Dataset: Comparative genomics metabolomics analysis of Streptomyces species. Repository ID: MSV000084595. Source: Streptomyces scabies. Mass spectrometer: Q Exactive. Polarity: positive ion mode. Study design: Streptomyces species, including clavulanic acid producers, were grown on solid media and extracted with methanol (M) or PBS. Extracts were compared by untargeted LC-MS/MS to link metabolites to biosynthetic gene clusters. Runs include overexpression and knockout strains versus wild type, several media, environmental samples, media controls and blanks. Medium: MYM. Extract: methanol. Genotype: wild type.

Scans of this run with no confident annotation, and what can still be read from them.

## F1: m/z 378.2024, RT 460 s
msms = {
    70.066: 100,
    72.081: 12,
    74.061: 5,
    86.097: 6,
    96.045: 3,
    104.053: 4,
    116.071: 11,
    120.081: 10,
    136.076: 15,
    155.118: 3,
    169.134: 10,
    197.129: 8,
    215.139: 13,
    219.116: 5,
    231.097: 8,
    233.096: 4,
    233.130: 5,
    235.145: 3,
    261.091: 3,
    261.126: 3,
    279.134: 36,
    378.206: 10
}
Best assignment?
[M+H]+ of C19H27N3O5; a weak lead is Tyr-Val-Pro, CC(C)C(NC(=O)C(N)Cc1ccc(O)cc1)C(=O)N1CCCC1C(=O)O or something close to it. A better scan would help confirm this.
Assigned peaks: 70.066: C4H8N+ | 72.081: C4H10N+ | 74.061: C3H8NO+ | 86.097: C5H12N+ | 116.071: C5H10NO2+ | 120.081: C8H10N+ | 136.076: C8H10NO+ | 169.134: C9H17N2O+ | 197.129: C10H17N2O2+ | 215.139: C10H19N2O3+ | 231.097: C9H15N2O5+ | 279.134: C14H19N2O4+ | 378.206: C19H28N3O5+ (precursor)
Ranked candidates for C19H27N3O5 [M+H]+: Val-Tyr-Pro, CC(C)C(N)C(=O)NC(Cc1ccc(O)cc1)C(=O)N1CCCC1C(=O)O (22%) | Tyr-Val-Pro, CC(C)C(NC(=O)C(N)Cc1ccc(O)cc1)C(=O)N1CCCC1C(=O)O (16%) | something else (62%)

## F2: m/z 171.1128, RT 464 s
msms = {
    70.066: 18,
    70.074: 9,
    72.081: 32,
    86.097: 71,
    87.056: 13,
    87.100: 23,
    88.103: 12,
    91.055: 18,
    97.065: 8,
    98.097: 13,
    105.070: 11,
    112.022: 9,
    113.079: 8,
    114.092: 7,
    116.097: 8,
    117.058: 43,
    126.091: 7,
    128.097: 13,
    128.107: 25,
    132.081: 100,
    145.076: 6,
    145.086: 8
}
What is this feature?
Likely formula C8H14N2O2 ([M+H]+, ion C8H15N2O2+).
Assigned peaks: 70.066: C4H8N+ | 72.081: C4H10N+ | 86.097: C5H12N+ | 87.056: C3H7N2O+ | 91.055: C7H7+ | 97.065: C6H9O+ | 98.097: C6H12N+ | 114.092: C6H12NO+ | 117.058: C8H7N+• | 126.091: C7H12NO+ | 128.107: C7H14NO+

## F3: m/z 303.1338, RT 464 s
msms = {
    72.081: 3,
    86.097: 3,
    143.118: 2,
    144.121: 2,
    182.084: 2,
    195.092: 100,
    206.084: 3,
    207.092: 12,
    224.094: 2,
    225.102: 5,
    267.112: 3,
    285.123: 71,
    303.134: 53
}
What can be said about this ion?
Tentatively Aspergillspin B, OCC(O)C(O)CC(O)c1nccc2c1[nH]c1ccccc12 (C16H18N2O4, [M+H]+).
Assigned peaks: 195.092: C13H11N2+ | 207.092: C14H11N2+ | 225.102: C14H13N2O+ | 285.123: C16H17N2O3+ | 303.134: C16H19N2O4+ (precursor)
Ranked candidates for C16H18N2O4 [M+H]+: Aspergillspin B, OCC(O)C(O)CC(O)c1nccc2c1[nH]c1ccccc12 (62%) | something else (38%)

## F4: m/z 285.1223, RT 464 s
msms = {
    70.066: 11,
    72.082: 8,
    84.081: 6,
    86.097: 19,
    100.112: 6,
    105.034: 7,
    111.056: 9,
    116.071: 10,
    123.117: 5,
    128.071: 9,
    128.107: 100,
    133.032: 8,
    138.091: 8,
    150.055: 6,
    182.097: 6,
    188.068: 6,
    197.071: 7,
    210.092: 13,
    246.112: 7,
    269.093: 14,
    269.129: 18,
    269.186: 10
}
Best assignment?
Best ion formula, uncertain: C16H17N2O3+. A better scan would help confirm this.

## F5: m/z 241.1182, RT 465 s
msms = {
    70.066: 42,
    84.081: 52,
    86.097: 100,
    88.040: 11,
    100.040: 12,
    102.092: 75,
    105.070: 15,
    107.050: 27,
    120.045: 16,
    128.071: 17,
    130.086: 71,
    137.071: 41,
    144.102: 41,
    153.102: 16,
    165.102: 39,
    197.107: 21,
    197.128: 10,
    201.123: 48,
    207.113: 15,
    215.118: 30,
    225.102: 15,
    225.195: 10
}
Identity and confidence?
Best ion formula, uncertain: C11H17N2O4+.
Assigned peaks: 70.066: C4H8N+ | 84.081: C5H10N+ | 86.097: C5H12N+ | 88.040: C3H6NO2+ | 100.040: C4H6NO2+ | 102.092: C5H12NO+ | 105.070: C8H9+ | 107.050: C7H7O+ | 120.045: C7H6NO+ | 128.071: C6H10NO2+ | 130.086: C6H12NO2+ | 137.071: C7H9N2O+ | 144.102: C7H14NO2+ | 153.102: C8H13N2O+ | 165.102: C9H13N2O+ | 197.128: C10H17N2O2+

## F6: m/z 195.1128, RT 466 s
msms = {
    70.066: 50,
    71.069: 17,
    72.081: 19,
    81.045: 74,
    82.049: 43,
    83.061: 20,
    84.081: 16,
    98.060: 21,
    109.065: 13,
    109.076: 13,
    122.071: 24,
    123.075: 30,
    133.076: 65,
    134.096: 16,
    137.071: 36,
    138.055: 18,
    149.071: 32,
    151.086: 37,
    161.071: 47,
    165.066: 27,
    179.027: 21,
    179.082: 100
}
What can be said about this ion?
Best ion formula, uncertain: C10H15N2O2+.
Assigned peaks: 70.066: C4H8N+ | 72.081: C4H10N+ | 81.045: C4H5N2+ | 83.061: C4H7N2+ | 84.081: C5H10N+ | 98.060: C5H8NO+ | 109.065: C7H9O+ | 109.076: C6H9N2+ | 133.076: C8H9N2+ | 134.096: C9H12N+ | 137.071: C7H9N2O+ | 138.055: C7H8NO2+ | 149.071: C8H9N2O+ | 151.086: C8H11N2O+ | 161.071: C9H9N2O+ | 165.066: C8H9N2O2+ | 179.082: C9H11N2O2+

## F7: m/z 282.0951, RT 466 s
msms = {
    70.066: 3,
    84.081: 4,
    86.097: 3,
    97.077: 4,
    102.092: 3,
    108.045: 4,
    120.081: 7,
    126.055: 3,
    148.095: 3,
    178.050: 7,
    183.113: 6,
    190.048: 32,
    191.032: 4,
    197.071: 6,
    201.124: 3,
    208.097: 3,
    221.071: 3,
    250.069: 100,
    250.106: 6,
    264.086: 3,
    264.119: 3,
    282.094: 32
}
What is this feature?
Neutral losses: CH4O to 250.069. Small ions: 120.081 C8H10N+. No confident formula. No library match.

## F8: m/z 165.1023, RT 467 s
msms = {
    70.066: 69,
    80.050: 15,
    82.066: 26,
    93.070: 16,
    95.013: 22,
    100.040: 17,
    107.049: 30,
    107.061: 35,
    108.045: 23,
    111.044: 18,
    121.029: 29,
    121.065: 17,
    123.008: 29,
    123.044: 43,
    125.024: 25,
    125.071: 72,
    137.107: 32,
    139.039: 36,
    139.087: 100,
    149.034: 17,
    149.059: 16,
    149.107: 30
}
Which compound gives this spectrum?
Best ion formula, uncertain: C9H13N2O+.
Assigned peaks: 70.066: C4H8N+ | 80.050: C5H6N+ | 82.066: C5H8N+ | 93.070: C7H9+ | 107.049: C7H7O+ | 107.061: C6H7N2+ | 108.045: C6H6NO+ | 121.065: C8H9O+ | 125.071: C6H9N2O+ | 137.107: C8H13N2+ | 139.087: C7H11N2O+

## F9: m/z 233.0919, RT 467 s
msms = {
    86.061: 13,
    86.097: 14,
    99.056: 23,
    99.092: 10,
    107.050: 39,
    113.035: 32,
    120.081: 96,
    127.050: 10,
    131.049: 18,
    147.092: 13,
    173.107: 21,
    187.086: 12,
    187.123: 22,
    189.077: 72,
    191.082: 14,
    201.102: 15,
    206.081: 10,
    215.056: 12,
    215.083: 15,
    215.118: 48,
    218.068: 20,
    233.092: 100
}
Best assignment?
Best ion formula, uncertain: C12H13N2O3+.
Assigned peaks: 86.061: C4H8NO+ | 99.056: C4H7N2O+ | 107.050: C7H7O+ | 113.035: C4H5N2O2+ | 120.081: C8H10N+ | 127.050: C5H7N2O2+ | 131.049: C9H7O+ | 147.092: C9H11N2+ | 187.086: C11H11N2O+ | 206.081: C11H12NO3+ | 218.068: C11H10N2O3+• | 233.092: C12H13N2O3+ (precursor)

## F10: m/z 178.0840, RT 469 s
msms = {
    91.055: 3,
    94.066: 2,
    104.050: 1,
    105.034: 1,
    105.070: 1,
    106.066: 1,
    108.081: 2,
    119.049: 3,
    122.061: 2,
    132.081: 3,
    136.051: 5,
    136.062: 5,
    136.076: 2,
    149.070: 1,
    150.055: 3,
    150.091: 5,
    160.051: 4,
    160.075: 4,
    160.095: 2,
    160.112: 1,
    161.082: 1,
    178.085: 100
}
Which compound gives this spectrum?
Ion formula C8H13NNaO2+; adduct and structure open. This ion alone may not settle the call.
Assigned peaks: 91.055: C7H7+ | 94.066: C6H8N+ | 104.050: C7H6N+ | 105.034: C7H5O+ | 105.070: C8H9+ | 106.066: C7H8N+ | 108.081: C7H10N+ | 119.049: C8H7O+ | 122.061: C7H8NO+ | 136.076: C8H10NO+ | 178.085: C8H13NNaO2+ (precursor)

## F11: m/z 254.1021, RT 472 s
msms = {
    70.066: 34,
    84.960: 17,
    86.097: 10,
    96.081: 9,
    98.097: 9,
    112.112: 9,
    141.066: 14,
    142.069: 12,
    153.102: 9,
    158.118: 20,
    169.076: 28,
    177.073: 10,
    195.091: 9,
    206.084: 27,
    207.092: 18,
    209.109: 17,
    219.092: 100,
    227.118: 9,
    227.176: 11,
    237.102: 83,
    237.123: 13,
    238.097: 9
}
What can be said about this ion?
Small ions: 112.112 C7H14N+, 98.097 C6H12N+, 96.081 C6H10N+, 86.097 C5H12N+. No confident formula. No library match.

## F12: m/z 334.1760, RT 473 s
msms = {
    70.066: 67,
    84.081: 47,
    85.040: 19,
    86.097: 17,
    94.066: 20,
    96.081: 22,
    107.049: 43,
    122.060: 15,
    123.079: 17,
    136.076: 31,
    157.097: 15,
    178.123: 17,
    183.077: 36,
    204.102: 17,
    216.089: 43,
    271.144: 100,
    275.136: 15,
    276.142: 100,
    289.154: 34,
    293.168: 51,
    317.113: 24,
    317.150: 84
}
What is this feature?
Likely formula C17H23N3O4 ([M+H]+, ion C17H24N3O4+). A better scan would help confirm this.
Assigned peaks: 70.066: C4H8N+ | 84.081: C5H10N+ | 85.040: C3H5N2O+ | 86.097: C5H12N+ | 94.066: C6H8N+ | 96.081: C6H10N+ | 107.049: C7H7O+ | 122.060: C7H8NO+ | 123.079: C6H9N3+• | 136.076: C8H10NO+ | 157.097: C7H13N2O2+ | 178.123: C11H16NO+ | 183.077: C8H11N2O3+ | 204.102: C12H14NO2+ | 216.089: C12H12N2O2+• | 271.144: C16H19N2O2+ | 289.154: C16H21N2O3+ | 317.150: C17H21N2O4+
Ranked candidates for C17H23N3O4 [M+H]+: Ala-Pro-Phe, CC(N)C(=O)N1CCCC1C(=O)NC(Cc1ccccc1)C(=O)O (10%) | something else (90%)

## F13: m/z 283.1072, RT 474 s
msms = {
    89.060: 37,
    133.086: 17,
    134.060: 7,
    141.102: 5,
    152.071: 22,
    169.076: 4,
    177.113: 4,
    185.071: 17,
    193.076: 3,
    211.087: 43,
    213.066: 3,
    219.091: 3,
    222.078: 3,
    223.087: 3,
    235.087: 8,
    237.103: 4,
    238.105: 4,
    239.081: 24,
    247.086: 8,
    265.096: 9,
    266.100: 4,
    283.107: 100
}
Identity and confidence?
Likely metal adduct ion.

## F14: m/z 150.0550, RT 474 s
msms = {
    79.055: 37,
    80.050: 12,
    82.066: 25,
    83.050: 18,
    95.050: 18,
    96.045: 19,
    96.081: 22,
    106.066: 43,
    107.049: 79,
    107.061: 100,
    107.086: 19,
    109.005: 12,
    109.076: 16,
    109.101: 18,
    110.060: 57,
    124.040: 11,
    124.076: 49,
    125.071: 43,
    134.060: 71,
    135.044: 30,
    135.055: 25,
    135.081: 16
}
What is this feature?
Ion formula C8H8NO2+; adduct and structure open.

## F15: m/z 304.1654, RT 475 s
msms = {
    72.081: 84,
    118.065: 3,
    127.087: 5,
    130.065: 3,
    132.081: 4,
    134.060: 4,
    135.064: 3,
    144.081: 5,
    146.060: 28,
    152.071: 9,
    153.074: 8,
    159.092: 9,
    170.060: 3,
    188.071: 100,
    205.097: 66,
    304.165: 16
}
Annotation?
Likely Val-trp, CC(C)C(N)C(=O)NC(Cc1c[nH]c2ccccc12)C(=O)O or a close isomer (C16H21N3O3, [M+H]+).
Assigned peaks: 72.081: C4H10N+ | 127.087: C6H11N2O+ | 144.081: C10H10N+ | 146.060: C9H8NO+ | 152.071: C8H10NO2+ | 159.092: C10H11N2+ | 188.071: C11H10NO2+ | 205.097: C11H13N2O2+ | 304.165: C16H22N3O3+ (precursor)
Ranked candidates for C16H21N3O3 [M+H]+: Val-trp, CC(C)C(N)C(=O)NC(Cc1c[nH]c2ccccc12)C(=O)O (87%) | something else (13%)

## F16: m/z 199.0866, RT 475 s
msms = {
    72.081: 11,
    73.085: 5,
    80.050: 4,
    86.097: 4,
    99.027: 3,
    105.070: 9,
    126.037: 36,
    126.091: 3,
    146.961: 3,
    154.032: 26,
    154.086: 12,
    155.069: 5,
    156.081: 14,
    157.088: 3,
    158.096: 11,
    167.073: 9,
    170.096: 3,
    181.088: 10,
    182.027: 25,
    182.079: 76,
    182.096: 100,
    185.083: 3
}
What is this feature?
Ion formula C12H11N2O+; adduct and structure open. A better scan would help confirm this. Much of the strong signal is not assigned to this ion.

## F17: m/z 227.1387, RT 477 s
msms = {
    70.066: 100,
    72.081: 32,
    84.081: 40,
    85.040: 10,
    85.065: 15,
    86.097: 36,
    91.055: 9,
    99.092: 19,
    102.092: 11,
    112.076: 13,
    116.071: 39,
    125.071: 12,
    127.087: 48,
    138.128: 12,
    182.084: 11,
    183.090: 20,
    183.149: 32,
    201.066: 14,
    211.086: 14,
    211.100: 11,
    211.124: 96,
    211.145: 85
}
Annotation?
Likely formula C11H18N2O3 ([M+H]+, ion C11H19N2O3+). A better scan would help confirm this.
Assigned peaks: 70.066: C4H8N+ | 72.081: C4H10N+ | 84.081: C5H10N+ | 85.040: C3H5N2O+ | 85.065: C5H9O+ | 86.097: C5H12N+ | 91.055: C7H7+ | 99.092: C5H11N2+ | 102.092: C5H12NO+ | 112.076: C6H10NO+ | 116.071: C5H10NO2+ | 125.071: C6H9N2O+ | 127.087: C6H11N2O+ | 138.128: C9H16N+ | 183.149: C10H19N2O+

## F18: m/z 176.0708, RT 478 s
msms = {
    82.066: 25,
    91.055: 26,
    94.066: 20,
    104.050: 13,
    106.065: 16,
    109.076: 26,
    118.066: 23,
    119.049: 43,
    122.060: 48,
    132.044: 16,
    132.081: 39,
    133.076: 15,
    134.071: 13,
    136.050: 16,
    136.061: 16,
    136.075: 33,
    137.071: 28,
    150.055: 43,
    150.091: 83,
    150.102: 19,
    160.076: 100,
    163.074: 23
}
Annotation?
Ion formula C10H10NO2+; adduct and structure open.

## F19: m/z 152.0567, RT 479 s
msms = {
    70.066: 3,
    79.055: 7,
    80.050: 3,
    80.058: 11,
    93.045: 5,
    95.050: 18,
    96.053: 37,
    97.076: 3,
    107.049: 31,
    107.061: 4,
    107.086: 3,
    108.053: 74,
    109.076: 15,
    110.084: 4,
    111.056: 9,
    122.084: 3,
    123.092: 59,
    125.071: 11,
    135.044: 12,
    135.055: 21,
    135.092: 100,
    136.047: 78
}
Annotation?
Small ions: 135.055 C7H7N2O+, 111.056 C5H7N2O+, 107.049 C7H7O+, 95.050 C6H7O+, 79.055 C6H7+. No confident formula. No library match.

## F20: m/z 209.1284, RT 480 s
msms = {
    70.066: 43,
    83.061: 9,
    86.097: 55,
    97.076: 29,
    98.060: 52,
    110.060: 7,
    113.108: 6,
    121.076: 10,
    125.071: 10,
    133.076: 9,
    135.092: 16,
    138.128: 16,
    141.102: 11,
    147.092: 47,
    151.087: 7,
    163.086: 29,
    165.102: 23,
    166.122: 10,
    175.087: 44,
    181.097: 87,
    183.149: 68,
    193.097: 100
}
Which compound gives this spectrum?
Best ion formula, uncertain: C11H17N2O2+. A better scan would help confirm this.
Assigned peaks: 70.066: C4H8N+ | 83.061: C4H7N2+ | 86.097: C5H12N+ | 97.076: C5H9N2+ | 98.060: C5H8NO+ | 110.060: C6H8NO+ | 113.108: C6H13N2+ | 121.076: C7H9N2+ | 125.071: C6H9N2O+ | 133.076: C8H9N2+ | 135.092: C8H11N2+ | 138.128: C9H16N+ | 141.102: C7H13N2O+ | 147.092: C9H11N2+ | 151.087: C8H11N2O+ | 163.086: C9H11N2O+ | 165.102: C9H13N2O+ | 166.122: C10H16NO+ | 175.087: C10H11N2O+ | 181.097: C9H13N2O2+ | 193.097: C10H13N2O2+

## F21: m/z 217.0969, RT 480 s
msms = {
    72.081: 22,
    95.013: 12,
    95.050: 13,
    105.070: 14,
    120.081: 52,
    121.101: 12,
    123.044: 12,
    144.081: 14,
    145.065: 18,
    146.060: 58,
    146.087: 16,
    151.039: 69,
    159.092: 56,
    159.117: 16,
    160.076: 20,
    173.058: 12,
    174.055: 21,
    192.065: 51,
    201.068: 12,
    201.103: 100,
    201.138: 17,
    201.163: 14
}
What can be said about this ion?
Ion formula C12H13N2O2+; adduct and structure open. This ion alone may not settle the call.
Assigned peaks: 95.013: C5H3O2+ | 95.050: C6H7O+ | 105.070: C8H9+ | 120.081: C8H10N+ | 121.101: C9H13+ | 123.044: C7H7O2+ | 144.081: C10H10N+ | 145.065: C10H9O+ | 146.060: C9H8NO+ | 159.092: C10H11N2+ | 160.076: C10H10NO+ | 174.055: C10H8NO2+

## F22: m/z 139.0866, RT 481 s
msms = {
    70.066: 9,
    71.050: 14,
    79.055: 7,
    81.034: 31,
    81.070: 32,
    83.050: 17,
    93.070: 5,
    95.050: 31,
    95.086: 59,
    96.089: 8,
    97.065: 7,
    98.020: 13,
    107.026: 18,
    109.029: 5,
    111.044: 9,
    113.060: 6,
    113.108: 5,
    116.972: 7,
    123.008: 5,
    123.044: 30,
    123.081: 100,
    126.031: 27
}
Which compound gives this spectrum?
Ion formula C7H11N2O+; adduct and structure open. Much of the strong signal is not assigned to this ion.
